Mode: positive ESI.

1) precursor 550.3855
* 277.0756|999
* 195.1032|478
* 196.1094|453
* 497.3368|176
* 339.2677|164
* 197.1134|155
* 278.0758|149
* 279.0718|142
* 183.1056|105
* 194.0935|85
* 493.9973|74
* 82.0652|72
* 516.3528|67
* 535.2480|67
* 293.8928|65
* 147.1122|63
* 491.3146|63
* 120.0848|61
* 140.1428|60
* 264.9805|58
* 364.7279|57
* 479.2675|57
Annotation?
Tentative composition C30H52N3O6+. Class: Steroids and steroid derivatives. This scan alone may not settle the call. Retention time: 5.1 min.
Fragment ions: 497.3368 C30H45N2O4+ | 339.2677 C24H35O+ | 278.0758 C12H12N3O5+ | 196.1094 C11H16O3+• | 195.1032 C14H13N+• | 147.1122 C6H15N2O2+ | 140.1428 C9H18N+ | 82.0652 C5H8N+

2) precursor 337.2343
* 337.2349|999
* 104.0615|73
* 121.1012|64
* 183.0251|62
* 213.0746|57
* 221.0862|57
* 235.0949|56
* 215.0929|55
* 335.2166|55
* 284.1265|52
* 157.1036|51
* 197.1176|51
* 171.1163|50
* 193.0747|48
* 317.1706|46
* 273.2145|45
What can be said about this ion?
Tentative composition C18H34NaO4+. This scan alone may not settle the call. Retention time: 5.6 min.

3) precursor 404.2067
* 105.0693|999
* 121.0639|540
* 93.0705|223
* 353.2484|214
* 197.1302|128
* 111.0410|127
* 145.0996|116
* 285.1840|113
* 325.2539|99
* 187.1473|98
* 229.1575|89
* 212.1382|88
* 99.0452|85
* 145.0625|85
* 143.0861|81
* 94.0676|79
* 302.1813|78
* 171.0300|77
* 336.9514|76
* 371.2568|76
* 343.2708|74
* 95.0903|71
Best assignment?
Tentative composition C22H30NO6+. This scan alone may not settle the call. Retention time: 5.3 min.
Fragment ions: 285.1840 C19H25O2+ | 229.1575 C16H21O+ | 187.1473 C14H19+ | 143.0861 C11H11+ | 121.0639 C8H9O+ | 105.0693 C8H9+ | 93.0705 C7H9+

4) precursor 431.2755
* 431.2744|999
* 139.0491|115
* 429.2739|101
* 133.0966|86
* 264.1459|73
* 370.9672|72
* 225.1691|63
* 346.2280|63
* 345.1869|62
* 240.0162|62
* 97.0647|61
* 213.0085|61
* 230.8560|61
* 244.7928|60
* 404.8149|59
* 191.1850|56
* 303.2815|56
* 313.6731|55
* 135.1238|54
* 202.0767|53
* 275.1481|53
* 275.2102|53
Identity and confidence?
Tentative composition C24H40NaO5+. This scan alone may not settle the call. Retention time: 4.8 min.

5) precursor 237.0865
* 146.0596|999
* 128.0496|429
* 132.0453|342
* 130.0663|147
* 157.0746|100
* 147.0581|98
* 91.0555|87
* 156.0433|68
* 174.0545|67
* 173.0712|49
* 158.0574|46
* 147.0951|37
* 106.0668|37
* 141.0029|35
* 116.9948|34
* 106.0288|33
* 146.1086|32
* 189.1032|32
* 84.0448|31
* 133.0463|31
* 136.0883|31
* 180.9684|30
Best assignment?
Tentative composition C11H13N2O4+. This scan alone may not settle the call. Retention time: 0.4 min.
Fragment ions: 174.0545 C10H8NO2+ | 173.0712 C10H9N2O+ | 156.0433 C10H6NO+ | 146.0596 C9H8NO+ | 128.0496 C9H6N+
Candidates for C11H12N2O4 [M+H]+, with the chance of each: 3-(3-hydroxy-2-oxo-2,3-dihydro-1H-indol-3-yl)-alanine, NC(CC1(O)C(=O)Nc2ccccc21)C(=O)O, p=17% | Formylkynurenine, NC(CC(=O)c1ccccc1NC=O)C(=O)O, p=9% | none of these, p=74%

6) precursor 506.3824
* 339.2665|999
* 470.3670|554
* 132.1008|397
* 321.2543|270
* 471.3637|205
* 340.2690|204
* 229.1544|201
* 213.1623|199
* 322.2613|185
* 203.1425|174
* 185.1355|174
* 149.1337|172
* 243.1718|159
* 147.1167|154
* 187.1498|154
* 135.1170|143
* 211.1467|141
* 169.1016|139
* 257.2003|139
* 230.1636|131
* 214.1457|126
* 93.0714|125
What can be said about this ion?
Composition C30H52NO5+; not identified further. This scan alone may not settle the call. Retention time: 6.2 min.

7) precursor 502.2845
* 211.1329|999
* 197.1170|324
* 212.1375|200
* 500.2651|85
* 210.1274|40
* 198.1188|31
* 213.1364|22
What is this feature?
Unknown. Retention time: 5.0 min.

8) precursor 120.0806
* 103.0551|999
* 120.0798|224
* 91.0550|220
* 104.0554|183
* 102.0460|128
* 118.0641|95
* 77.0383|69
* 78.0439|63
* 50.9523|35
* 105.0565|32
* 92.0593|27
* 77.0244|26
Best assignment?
Composition C8H10N+; not identified further. This scan alone may not settle the call. Retention time: 0.5 min.

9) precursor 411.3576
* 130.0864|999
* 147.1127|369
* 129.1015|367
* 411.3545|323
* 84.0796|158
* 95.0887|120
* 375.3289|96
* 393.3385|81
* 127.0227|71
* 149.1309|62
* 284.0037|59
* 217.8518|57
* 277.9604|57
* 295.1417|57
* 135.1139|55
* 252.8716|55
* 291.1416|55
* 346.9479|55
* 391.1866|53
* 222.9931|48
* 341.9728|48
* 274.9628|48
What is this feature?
Ion C24H47N2O3+, likely [M+H]+ of C24H46N2O3; structure open. Class: Carboxylic acids and derivatives. This scan alone may not settle the call. Retention time: 6.3 min.
Fragment ions: 411.3545 C24H47N2O3+ (precursor) | 147.1127 C6H15N2O2+ | 130.0864 C6H12NO2+ | 129.1015 C6H13N2O+ | 84.0796 C5H10N+

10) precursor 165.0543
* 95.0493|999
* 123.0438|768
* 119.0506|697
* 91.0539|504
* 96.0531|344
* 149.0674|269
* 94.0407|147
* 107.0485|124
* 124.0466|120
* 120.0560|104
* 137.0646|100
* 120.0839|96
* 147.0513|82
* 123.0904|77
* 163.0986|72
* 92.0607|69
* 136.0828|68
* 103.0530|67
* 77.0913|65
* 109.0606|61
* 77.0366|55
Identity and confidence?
Composition C9H9O3+; not identified further. This scan alone may not settle the call. Retention time: 0.3 min.
Fragment ions: 123.0438 C7H7O2+ | 107.0485 C7H7O+ | 103.0530 C8H7+ | 95.0493 C6H7O+ | 94.0407 C6H6O+• | 91.0539 C7H7+

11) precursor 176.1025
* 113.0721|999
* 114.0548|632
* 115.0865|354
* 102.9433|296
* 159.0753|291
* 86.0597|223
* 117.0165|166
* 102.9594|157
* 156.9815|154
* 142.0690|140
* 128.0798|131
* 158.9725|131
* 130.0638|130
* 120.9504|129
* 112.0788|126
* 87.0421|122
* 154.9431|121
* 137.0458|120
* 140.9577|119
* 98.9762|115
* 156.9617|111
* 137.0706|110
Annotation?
Ion C6H14N3O3+, likely [M+H]+ of C6H13N3O3; structure open. Retention time: 0.3 min.

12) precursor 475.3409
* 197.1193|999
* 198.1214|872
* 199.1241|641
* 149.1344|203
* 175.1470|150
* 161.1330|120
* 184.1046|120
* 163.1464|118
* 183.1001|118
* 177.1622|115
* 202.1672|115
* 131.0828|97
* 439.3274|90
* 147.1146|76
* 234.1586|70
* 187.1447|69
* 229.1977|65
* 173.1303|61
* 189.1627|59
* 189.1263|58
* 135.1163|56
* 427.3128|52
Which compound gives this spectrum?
Composition C29H47O5+; not identified further. This scan alone may not settle the call. Some main peaks are unassigned, so the spectrum may be mixed. Retention time: 5.7 min.

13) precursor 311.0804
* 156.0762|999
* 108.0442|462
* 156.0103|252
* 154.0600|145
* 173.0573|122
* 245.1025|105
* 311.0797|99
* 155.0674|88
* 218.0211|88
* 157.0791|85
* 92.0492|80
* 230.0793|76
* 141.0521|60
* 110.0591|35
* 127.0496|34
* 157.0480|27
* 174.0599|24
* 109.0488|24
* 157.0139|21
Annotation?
Likely Sulfadimethoxine, COc1cc(NS(=O)(=O)c2ccc(N)cc2)nc(OC)n1 (C12H14N4O4S, [M+H]+). Class: Benzene and substituted derivatives. Retention time: 3.8 min.
Fragment ions: 311.0797 C12H15N4O4S+ (precursor) | 245.1025 C12H13N4O2+ | 173.0573 C9H7N3O+• | 156.0762 C6H10N3O2+ (*Nc1cc(OC)nc(OC)n1) | 156.0103 C6H6NO2S+ (*S(=O)(=O)c1ccc(N)cc1) | 154.0600 C6H8N3O2+ (*Nc1cc(OC)nc(OC)n1) | 108.0442 C6H6NO+ | 92.0492 C6H6N+ (*c1ccc(N)cc1)
Candidates for C12H14N4O4S [M+H]+, with the chance of each: Sulfadimethoxine, COc1cc(NS(=O)(=O)c2ccc(N)cc2)nc(OC)n1, p=78% | sulphamoprine, COc1cc(OC)nc(NS(=O)(=O)c2ccc(N)cc2)n1, p=9% | Sulfadoxine, COc1ncnc(NS(=O)(=O)c2ccc(N)cc2)c1OC, p=5% | none of these, p=8%

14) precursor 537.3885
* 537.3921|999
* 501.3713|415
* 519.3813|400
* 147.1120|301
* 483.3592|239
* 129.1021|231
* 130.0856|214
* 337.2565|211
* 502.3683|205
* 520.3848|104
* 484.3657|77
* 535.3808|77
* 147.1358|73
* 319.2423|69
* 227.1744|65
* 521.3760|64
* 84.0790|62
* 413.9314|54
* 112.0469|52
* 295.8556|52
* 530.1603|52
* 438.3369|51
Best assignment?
Low-mass fragments fit 147.1120 C6H15N2O2+, 130.0856 C6H12NO2+, 129.1021 C6H13N2O+. Retention time: 3.9 min.

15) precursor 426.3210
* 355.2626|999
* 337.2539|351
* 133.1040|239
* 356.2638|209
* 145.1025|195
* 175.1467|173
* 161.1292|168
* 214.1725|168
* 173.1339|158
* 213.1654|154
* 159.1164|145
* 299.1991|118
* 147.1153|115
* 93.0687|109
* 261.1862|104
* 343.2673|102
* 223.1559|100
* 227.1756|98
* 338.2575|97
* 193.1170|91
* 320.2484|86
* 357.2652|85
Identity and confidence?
[M+NH4]+ of C24H40O5; probably cholic acid, CC(CCC(=O)O)C1CCC2C3C(O)CC4CC(O)CCC4(C)C3CC(O)C12C or a near isomer. Retention time: 5.0 min.

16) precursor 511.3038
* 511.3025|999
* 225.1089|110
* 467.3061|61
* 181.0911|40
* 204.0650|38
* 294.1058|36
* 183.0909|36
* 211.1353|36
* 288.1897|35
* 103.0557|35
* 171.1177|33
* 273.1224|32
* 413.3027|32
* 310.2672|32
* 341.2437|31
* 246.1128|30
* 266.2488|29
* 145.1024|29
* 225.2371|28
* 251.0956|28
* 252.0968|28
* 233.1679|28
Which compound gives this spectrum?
Tentative composition C29H44NaO6+. This scan alone may not settle the call. Retention time: 4.9 min.

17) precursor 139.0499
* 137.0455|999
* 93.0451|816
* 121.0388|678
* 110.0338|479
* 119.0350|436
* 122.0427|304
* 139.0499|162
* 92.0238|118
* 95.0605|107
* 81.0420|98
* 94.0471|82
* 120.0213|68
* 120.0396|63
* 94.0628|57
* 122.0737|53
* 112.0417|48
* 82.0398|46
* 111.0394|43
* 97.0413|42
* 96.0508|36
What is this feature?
Likely Urocanic acid, O=C(O)C=Cc1cnc[nH]1 (C6H6N2O2, [M+H]+). Some main peaks are unassigned, so the spectrum may be mixed. Retention time: 0.3 min.

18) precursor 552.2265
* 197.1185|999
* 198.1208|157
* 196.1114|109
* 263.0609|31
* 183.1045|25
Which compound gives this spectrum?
Tentative composition C23H38NO14+. This scan alone may not settle the call. Retention time: 4.1 min.
Fragment ions: 197.1185 C14H15N+• | 196.1114 C14H14N+

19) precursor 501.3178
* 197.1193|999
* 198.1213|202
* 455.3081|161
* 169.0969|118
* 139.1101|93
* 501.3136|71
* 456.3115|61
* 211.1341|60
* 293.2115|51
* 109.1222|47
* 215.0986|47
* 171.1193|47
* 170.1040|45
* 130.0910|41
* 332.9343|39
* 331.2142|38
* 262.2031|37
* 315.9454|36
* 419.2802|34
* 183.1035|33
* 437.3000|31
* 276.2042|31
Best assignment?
Tentative composition C28H46NaO6+. This scan alone may not settle the call. Some main peaks are unassigned, so the spectrum may be mixed. Retention time: 4.4 min.

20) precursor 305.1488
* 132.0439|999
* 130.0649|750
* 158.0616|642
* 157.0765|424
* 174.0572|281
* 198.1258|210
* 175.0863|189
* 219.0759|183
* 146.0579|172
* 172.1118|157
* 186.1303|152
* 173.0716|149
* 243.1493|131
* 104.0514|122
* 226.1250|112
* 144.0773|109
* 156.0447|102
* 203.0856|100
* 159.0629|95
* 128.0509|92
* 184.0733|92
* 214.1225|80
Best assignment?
Low-mass fragments fit 172.1118 C12H14N+, 130.0649 C9H8N+. Often a marker: 130.0649 (indole methylene); isomers are possible. Retention time: 4.0 min.

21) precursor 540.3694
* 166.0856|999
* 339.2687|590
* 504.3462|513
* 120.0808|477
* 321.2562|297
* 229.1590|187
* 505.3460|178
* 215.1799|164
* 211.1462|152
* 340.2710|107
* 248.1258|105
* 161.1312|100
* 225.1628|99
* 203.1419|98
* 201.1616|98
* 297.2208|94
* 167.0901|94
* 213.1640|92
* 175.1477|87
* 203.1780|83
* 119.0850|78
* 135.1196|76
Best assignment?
Likely Phe-DCA, CC(CCC(=O)NC(Cc1ccccc1)C(=O)O)C1CCC2C3CCC4CC(O)CCC4(C)C3CC(O)C12C (C33H49NO5, [M+H]+). Class: Steroids and steroid derivatives. Retention time: 6.3 min.
Fragment ions: 504.3462 C33H46NO3+ | 321.2562 C24H33+ | 297.2208 C21H29O+ | 229.1590 C16H21O+ | 225.1628 C17H21+ | 215.1799 C16H23+ | 213.1640 C16H21+ | 203.1780 C15H23+ | 203.1419 C14H19O+ | 175.1477 C13H19+ | 166.0856 C9H12NO2+ (*NC(Cc1ccccc1)C(=O)O) | 161.1312 C12H17+ | 120.0808 C8H10N+ phenylalanine immonium | 119.0850 C9H11+
Candidates for C33H49NO5 [M+H]+, with the chance of each: Phe-DCA, CC(CCC(=O)NC(Cc1ccccc1)C(=O)O)C1CCC2C3CCC4CC(O)CCC4(C)C3CC(O)C12C, p=72% | Phenylalanine conjugated chenodeoxycholic acid, CC(CCC(=O)NC(Cc1ccccc1)C(=O)O)C1CCC2C3C(O)CC4CC(O)CCC4(C)C3CCC12C, p=4% | none of these, p=24%

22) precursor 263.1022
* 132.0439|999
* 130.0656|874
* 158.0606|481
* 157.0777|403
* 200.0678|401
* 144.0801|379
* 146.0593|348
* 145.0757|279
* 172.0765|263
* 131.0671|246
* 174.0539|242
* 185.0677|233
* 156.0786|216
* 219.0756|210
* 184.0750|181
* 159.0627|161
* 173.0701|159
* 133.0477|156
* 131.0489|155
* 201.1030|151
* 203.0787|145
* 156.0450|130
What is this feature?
Ion C13H15N2O4+, likely [M+H]+ of C13H14N2O4; structure open. This scan alone may not settle the call. Retention time: 1.8 min.
Fragment ions: 219.0756 C11H11N2O3+ | 185.0677 C8H11NO4+• | 184.0750 C12H10NO+ | 174.0539 C10H8NO2+ | 173.0701 C10H9N2O+ | 158.0606 C10H8NO+ | 146.0593 C9H8NO+ | 145.0757 C9H9N2+ | 144.0801 C10H10N+ | 132.0439 C8H6NO+ | 131.0489 C9H7O+ | 130.0656 C9H8N+
Candidates for C13H14N2O4 [M+H]+, with the chance of each: CC(=O)N1C(C(=O)O)CC2(O)c3ccccc3NC12, p=24% | none of these, p=76%

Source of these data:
Organism: Mus musculus
Acquired on: impact
Health: colorectal cancer
Method: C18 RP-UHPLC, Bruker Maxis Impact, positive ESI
Material: caecum tissue
Extract: methanol-water (1:1)
Data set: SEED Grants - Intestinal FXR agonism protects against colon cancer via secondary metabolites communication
Tags: SEED Grants, Mouse, GNPS, Metabolomics
